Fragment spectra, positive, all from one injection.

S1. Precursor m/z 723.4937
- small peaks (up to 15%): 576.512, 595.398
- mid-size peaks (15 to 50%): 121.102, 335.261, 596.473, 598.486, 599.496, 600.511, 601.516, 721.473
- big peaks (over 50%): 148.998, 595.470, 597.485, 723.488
Tentative composition C41H72O8P+. The call may need more than this one scan. It comes off at 765 s.

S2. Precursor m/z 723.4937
- small peaks (up to 15%): 135.117 [C10H15+], 335.258, 575.498, 576.508, 587.561, 598.488, 599.509
- mid-size peaks (15 to 50%): 148.999, 596.477, 597.484, 601.516 [C37H70NaO4+], 721.479
- big peaks (over 50%): 595.476 [C34H69NaO4P+], 723.493 [C39H73NaO8P+ precursor]
Tentatively CCCCCC=CCC=CCCCCCCCC(=O)OCC(COP(=O)(O)OCC)OC(=O)CCCCCCCCCCCCCCC or a related isomer (C39H73O8P, [M+Na]+). Class: Glycerophospholipids. This ion alone may not settle the call. It comes off at 789 s.

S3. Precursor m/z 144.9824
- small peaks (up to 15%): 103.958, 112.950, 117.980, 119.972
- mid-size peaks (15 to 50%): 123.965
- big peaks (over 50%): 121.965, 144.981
Likely inorganic or metal-containing ion. It comes off at 776 s.

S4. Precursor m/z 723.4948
- small peaks (up to 15%): 467.247, 576.508, 577.513, 599.506, 602.517
- mid-size peaks (15 to 50%): 148.997 [C2H7NaO4P+], 575.500, 596.472, 597.483, 598.492, 601.520 [C37H70NaO4+], 721.479
- big peaks (over 50%): 595.471, 723.493 [C39H73NaO8P+ precursor]
Tentatively 1-palmitoyl-2-linoleoyl-glycero-3-phosphoethanol, CCCCCC=CCC=CCCCCCCCC(=O)OC(COC(=O)CCCCCCCCCCCCCCC)COP(=O)(O)OCC or a related isomer (C39H73O8P, [M+Na]+). This scan alone may not settle the call. It comes off at 798 s.
Chance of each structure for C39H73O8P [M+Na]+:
- 1-palmitoyl-2-linoleoyl-glycero-3-phosphoethanol, CCCCCC=CCC=CCCCCCCCC(=O)OC(COC(=O)CCCCCCCCCCCCCCC)COP(=O)(O)OCC, p=0.11
- CCCCC=CCC=CCCCCCCCC(=O)OC(COC(=O)CCCCCCCCCCCCCCCC)COP(=O)(O)OCC, p=0.07
- CCCCCC=CCC=CCCCCCCCC(=O)OC(COC(=O)C(C)CCCCCCCCCCCCC)COP(=O)(O)OCC, p=0.07
- CCCC=CCC=CCCCCCCCC(=O)OC(COC(=O)CCCCCCCCCCCCCCCCC)COP(=O)(O)OCC, p=0.06
- something else, p=0.69

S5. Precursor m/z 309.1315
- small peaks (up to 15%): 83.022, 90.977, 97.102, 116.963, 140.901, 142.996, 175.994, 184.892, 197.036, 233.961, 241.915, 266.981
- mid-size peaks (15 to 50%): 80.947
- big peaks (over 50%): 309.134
Low-mass fragments fit 142.996 C5H3O5+, 97.102 C7H13+. It comes off at 791 s.

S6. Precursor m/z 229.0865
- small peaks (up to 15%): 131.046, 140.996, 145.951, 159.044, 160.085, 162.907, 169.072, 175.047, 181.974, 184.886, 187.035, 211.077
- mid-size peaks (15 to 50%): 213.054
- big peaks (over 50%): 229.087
Likely formula C14H12O3 ([M+H]+, ion C14H13O3+). It comes off at 787 s.

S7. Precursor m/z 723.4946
- small peaks (up to 15%): 135.117 [C10H15+], 167.011, 575.499, 576.515, 587.547, 598.493, 599.507
- mid-size peaks (15 to 50%): 148.998 [C2H7NaO4P+], 596.479, 597.490 [C32H70O7P+], 601.520 [C37H70NaO4+], 721.472
- big peaks (over 50%): 595.473, 723.496 [C39H73NaO8P+ precursor]
Tentative composition C39H73NaO8P+. This ion alone may not settle the call. It comes off at 793 s.

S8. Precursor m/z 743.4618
- small peaks (up to 15%): 167.009, 308.304, 600.522, 602.527, 619.463
- mid-size peaks (15 to 50%): 148.998, 306.280, 595.474, 597.490 [C39H65O4+], 599.502, 601.520 [C39H69O4+], 617.453, 618.464
- big peaks (over 50%): 743.464 [C41H69NaO8P+ precursor]
Tentative composition C41H69NaO8P+. This ion alone may not settle the call. It comes off at 776 s.

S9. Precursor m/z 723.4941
- small peaks (up to 15%): 81.070 [C6H9+], 167.007 [C2H9NaO5P+], 335.258, 575.507 [C37H67O4+], 576.498, 598.492
- mid-size peaks (15 to 50%): 596.470, 597.487, 599.504 [C37H68NaO4+], 601.516 [C37H70NaO4+], 721.478
- big peaks (over 50%): 148.998 [C2H7NaO4P+], 595.475, 723.492 [C39H73NaO8P+ precursor]
Tentative composition C39H73NaO8P+. This ion alone may not settle the call. It comes off at 768 s.

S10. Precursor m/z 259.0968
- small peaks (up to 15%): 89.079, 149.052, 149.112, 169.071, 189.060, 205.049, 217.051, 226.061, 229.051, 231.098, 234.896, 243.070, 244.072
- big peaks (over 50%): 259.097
The ion is C15H15O4+. It comes off at 778 s.

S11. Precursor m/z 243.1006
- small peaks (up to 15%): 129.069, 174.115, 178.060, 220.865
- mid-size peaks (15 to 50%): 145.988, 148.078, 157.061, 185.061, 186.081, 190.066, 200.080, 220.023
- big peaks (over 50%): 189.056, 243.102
Tentative composition C15H15O3+. This scan alone may not settle the call. It comes off at 774 s.

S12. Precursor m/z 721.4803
- small peaks (up to 15%): 131.086 [C10H11+], 135.116 [C10H15+], 163.150, 335.262, 576.512, 598.492, 599.502 [C37H68NaO4+], 719.463
- mid-size peaks (15 to 50%): 148.999, 575.501, 596.473, 597.493, 721.478 [C39H71NaO8P+ precursor]
- big peaks (over 50%): 595.471
[M+Na]+ of C39H71O8P; probably CCC=CCC=CCC=CCCCCCCCC(=O)OC(COC(=O)CCCCCCCCCCCCCCC)COP(=O)(O)OCC or a near isomer. Class: Glycerophospholipids. It comes off at 782 s.
Chance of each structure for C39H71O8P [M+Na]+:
- CCC=CCC=CCC=CCCCCCCCC(=O)OC(COC(=O)CCCCCCCCCCCCCCC)COP(=O)(O)OCC, p=0.41
- CCCC=CCC=CCCCCCCCC(=O)OC(COC(=O)CCCCCCCC=CCCCCCCCC)COP(=O)(O)OCC, p=0.04
- CCC=CCC=CCC=CCCCCCCCCCC(=O)OC(COC(=O)CCCCCCCCCCCCC)COP(=O)(O)OCC, p=0.03
- something else, p=0.52

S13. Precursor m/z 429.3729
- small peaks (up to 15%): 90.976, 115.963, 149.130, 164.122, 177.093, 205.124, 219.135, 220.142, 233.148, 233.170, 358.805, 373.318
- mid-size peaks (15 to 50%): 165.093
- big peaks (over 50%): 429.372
Tentative composition C29H49O2+. It comes off at 767 s.

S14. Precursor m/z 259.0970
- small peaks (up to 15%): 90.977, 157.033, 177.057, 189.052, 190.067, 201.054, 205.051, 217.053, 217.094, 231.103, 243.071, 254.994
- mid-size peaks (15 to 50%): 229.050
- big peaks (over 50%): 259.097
Tentative composition C15H15O4+. It comes off at 777 s.

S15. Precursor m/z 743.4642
- small peaks (up to 15%): 306.285, 335.253 [C19H36NaO3+], 337.281, 596.470, 598.483, 599.502, 602.522, 618.452
- mid-size peaks (15 to 50%): 148.999, 595.472, 597.484, 601.519 [C39H69O4+], 617.457
- big peaks (over 50%): 743.463 [C41H69NaO8P+ precursor]
Tentative composition C41H69NaO8P+. It comes off at 791 s.
Chance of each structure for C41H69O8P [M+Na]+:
- CCC=CCC=CCC=CCCCCCCCC(=O)OCC(COP(=O)(O)OCC)OC(=O)CCCCCCCC=CCC=CCC=CCC, p=0.15
- CCC=CCC=CCC=CCC=CCCCCC(=O)OC(COC(=O)CCCCCCCC=CCC=CCCCCC)COP(=O)(O)OCC, p=0.11
- CCC=CCC=CCC=CCC=CCCCCCCC(=O)OC(COC(=O)CCCCCCCC=CCC=CCCC)COP(=O)(O)OCC, p=0.09
- CCC=CCC=CCC=CCC=CCC=CCCCCCC(=O)OC(COC(=O)CCCCCCCC=CCCCC)COP(=O)(O)OCC, p=0.07
- CCC=CCC=CCC=CCCCCCCCCCC(=O)OC(COC(=O)CCCCCC=CCC=CCC=CCC)COP(=O)(O)OCC, p=0.05
- something else, p=0.53

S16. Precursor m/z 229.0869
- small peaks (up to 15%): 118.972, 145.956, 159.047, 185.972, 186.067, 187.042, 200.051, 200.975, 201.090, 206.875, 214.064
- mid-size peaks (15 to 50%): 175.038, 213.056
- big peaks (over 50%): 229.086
Tentative composition C14H13O3+. It comes off at 787 s.

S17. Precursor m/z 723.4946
- small peaks (up to 15%): 121.100, 183.044 [C12H7O2+], 261.220 [C18H29O+], 575.516, 577.508, 598.490, 599.498, 601.516 [C39H69O4+]
- mid-size peaks (15 to 50%): 148.995, 596.478, 597.483, 721.484
- big peaks (over 50%): 595.473, 723.495 [C41H72O8P+ precursor]
Tentative composition C41H72O8P+. It comes off at 775 s.
Chance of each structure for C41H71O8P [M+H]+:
- CCC=CCC=CCC=CCCCCCCCC(=O)OC(COC(=O)CCCCCCCC=CCC=CCCCCC)COP(=O)(O)OCC, p=0.14
- CCC=CCC=CCC=CCCCCCC(=O)OC(COC(=O)CCCCCCCCCC=CCC=CCCCCC)COP(=O)(O)OCC, p=0.08
- CCC=CCC=CCC=CCC=CCCCCCCCCC(=O)OC(COC(=O)CCCCCCCC=CCCCC)COP(=O)(O)OCC, p=0.08
- CCC=CCC=CCC=CCCCCCCCCCC(=O)OC(COC(=O)CCCCCCCC=CCC=CCCC)COP(=O)(O)OCC, p=0.08
- CCC=CCC=CCC=CCC=CCCCCCCC(=O)OC(COC(=O)CCCCCCCC=CCCCCCC)COP(=O)(O)OCC, p=0.08
- something else, p=0.54

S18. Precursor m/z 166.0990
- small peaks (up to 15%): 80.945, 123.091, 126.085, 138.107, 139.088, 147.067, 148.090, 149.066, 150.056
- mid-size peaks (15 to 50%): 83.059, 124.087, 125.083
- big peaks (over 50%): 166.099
Tentative composition C8H12N3O+. This scan alone may not settle the call. It comes off at 796 s.

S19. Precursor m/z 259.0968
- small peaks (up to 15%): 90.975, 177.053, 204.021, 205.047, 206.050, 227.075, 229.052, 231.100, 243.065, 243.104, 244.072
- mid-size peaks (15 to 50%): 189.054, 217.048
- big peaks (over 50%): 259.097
The ion is C15H15O4+. It comes off at 775 s.

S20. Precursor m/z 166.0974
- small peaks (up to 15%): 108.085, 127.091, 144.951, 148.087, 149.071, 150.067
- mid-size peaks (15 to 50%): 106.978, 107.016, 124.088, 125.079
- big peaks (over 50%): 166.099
Tentative composition C8H12N3O+. It comes off at 794 s.

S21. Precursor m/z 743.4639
- small peaks (up to 15%): 121.098, 465.227, 596.474, 597.491 [C39H65O4+], 619.468 [C39H64NaO4+], 740.515
- mid-size peaks (15 to 50%): 306.278, 337.272, 599.510, 601.518 [C39H69O4+], 617.454, 618.459
- big peaks (over 50%): 148.998 [C2H7NaO4P+], 743.459 [C41H69NaO8P+ precursor]
Tentative composition C41H69NaO8P+. This ion alone may not settle the call. It comes off at 774 s.

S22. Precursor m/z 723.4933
- small peaks (up to 15%): 95.084, 335.265, 575.509, 576.522, 587.546, 598.486, 599.507
- mid-size peaks (15 to 50%): 148.998, 596.477, 597.487, 601.515 [C37H70NaO4+], 721.489
- big peaks (over 50%): 595.472, 723.495 [C39H73NaO8P+ precursor]
Tentatively 1-palmitoyl-2-linoleoyl-glycero-3-phosphoethanol, CCCCCC=CCC=CCCCCCCCC(=O)OC(COC(=O)CCCCCCCCCCCCCCC)COP(=O)(O)OCC or a related isomer (C39H73O8P, [M+Na]+). This scan alone may not settle the call. It comes off at 796 s.
Chance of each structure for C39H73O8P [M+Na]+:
- 1-palmitoyl-2-linoleoyl-glycero-3-phosphoethanol, CCCCCC=CCC=CCCCCCCCC(=O)OC(COC(=O)CCCCCCCCCCCCCCC)COP(=O)(O)OCC, p=0.08
- CCCCCC=CCC=CCCCCCCCC(=O)OC(COC(=O)C(C)CCCCCCCCCCCCC)COP(=O)(O)OCC, p=0.04
- CCCCC=CCC=CCCCCCCCC(=O)OC(COC(=O)CCCCCCCCCCCCCCCC)COP(=O)(O)OCC, p=0.04
- CCCC=CCC=CCCCCCCCC(=O)OC(COC(=O)CCCCCCCCCCCCCCCCC)COP(=O)(O)OCC, p=0.03
- CCCCCCC=CCC=CCCCCCCCCCC(=O)OC(COC(=O)CCCCCCCCCCCC)COP(=O)(O)OCC, p=0.03
- something else, p=0.78

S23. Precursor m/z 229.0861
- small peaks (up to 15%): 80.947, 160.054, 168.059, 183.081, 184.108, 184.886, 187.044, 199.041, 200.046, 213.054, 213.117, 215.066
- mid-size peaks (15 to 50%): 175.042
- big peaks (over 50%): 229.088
Tentative composition C14H13O3+. It comes off at 785 s.

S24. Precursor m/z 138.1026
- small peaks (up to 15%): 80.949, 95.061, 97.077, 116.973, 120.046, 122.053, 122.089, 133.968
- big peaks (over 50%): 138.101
Tentative composition C7H12N3+. It comes off at 794 s.

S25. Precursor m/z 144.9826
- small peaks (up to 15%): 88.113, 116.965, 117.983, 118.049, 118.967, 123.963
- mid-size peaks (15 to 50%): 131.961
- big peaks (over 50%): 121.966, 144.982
Likely inorganic or metal-containing ion. It comes off at 774 s.

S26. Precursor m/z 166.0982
- small peaks (up to 15%): 83.052, 123.078, 124.068, 125.054, 125.108, 137.968, 148.067, 149.074, 150.067 [C7H8N3O+ (loss of CH4)]
- mid-size peaks (15 to 50%): 124.086 [C6H10N3+ (loss of C2H2O)], 125.083
- big peaks (over 50%): 166.098 [C8H12N3O+ precursor]
Likely formula C8H11N3O ([M+H]+, ion C8H12N3O+). This scan alone may not settle the call. It comes off at 793 s.
Chance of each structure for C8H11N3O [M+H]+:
- N-(2,5-dimethylpyrimidin-4-yl)acetamide, CC(=O)Nc1nc(C)ncc1C (in silico), p=0.06
- CC(=O)Nc1cnc(C)nc1C (in silico), p=0.05
- 1-(4,6-dimethyl-1,3,5-triazin-2-yl)propan-2-one, CC(=O)Cc1nc(C)nc(C)n1, p=0.03
- something else, p=0.86

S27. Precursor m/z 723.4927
- small peaks (up to 15%): 183.044 [C12H7O2+], 261.219, 335.255, 575.507 [C37H67O4+], 576.502, 587.544, 599.507
- mid-size peaks (15 to 50%): 148.997 [C2H7NaO4P+], 596.479, 597.484, 601.512, 721.480
- big peaks (over 50%): 595.475, 723.497 [C39H73NaO8P+ precursor]
Tentative composition C39H73NaO8P+. Class: Glycerophospholipids. This ion alone may not settle the call. It comes off at 791 s.

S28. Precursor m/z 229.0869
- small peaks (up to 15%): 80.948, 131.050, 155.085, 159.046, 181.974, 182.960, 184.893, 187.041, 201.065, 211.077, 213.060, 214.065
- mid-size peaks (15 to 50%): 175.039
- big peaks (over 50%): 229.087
Tentative composition C14H13O3+. It comes off at 784 s.

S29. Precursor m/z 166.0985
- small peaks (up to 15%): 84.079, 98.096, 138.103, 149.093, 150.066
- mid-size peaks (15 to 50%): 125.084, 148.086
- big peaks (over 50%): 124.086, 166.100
Candidate ion formulas, none certain: C8H12N3O+, score 0.64. If right, neutral C8H11N3O, [M+H]+. If C8H12N3O+: fragment formulas: 150.066 C7H8N3O+, 148.086 C8H10N3+, 138.103 C7H12N3+, 124.086 C6H10N3+, 98.096 C6H12N+, 84.079 C5H10N+. Precursor loses CO to 138.103. It comes off at 781 s.

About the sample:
Organism: Citrus sinensis
Mass spectrometer: maXis 4G
Preparation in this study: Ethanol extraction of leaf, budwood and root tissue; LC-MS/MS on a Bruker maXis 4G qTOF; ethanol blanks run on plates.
Extract: ethanol
Material: Budwood
Health: Sick
Genotype: rootstock Sour Orange
Disease rating: 4
Strain: Parson Brown scion
Setting: orchard grove
Study: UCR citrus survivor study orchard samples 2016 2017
